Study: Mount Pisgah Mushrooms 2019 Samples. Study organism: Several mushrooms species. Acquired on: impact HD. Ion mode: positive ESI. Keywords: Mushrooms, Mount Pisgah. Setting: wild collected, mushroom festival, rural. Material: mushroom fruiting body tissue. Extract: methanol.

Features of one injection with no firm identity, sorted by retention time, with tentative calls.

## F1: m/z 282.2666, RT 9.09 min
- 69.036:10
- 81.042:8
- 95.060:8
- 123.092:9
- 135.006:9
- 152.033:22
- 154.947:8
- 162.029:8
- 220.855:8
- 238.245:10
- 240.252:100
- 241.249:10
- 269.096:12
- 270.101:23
Fragments with one fitting formula: 123.092 C7H11N2+, 95.060 C5H7N2+.

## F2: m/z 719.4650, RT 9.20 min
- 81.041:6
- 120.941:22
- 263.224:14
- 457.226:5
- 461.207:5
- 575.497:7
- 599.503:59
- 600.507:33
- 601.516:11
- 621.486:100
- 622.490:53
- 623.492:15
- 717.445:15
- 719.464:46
Tentatively the lipid PA 36:4 (C39H69O8P, [M+Na]+).
Annotated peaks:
  461.207 = C23H35NaO6P+
  599.503 = C37H68NaO4+
  621.486 = C39H66NaO4+
  622.490 = C39H67NaO4+•
  719.464 = C39H69NaO8P+ (precursor)

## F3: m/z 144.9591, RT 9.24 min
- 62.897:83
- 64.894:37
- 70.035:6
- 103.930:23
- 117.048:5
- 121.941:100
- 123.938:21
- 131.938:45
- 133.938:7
Reads as inorganic or metal-containing ion.

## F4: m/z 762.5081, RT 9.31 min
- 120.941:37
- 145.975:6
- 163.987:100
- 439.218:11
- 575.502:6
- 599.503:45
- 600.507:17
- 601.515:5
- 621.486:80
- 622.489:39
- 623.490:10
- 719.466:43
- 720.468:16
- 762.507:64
Likely the lipid PE 36:4 (C41H74NO8P, [M+Na]+). Another ion of the same compound would help confirm this.
Annotated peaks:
  601.515 = C37H70NaO4+
  719.466 = C39H69NaO8P+
  762.507 = C41H74NNaO8P+ (precursor)

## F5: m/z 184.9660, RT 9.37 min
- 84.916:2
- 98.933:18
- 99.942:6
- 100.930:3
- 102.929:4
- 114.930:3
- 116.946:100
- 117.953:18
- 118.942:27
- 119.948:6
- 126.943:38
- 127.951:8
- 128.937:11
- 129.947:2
Reads as inorganic or metal-containing ion.
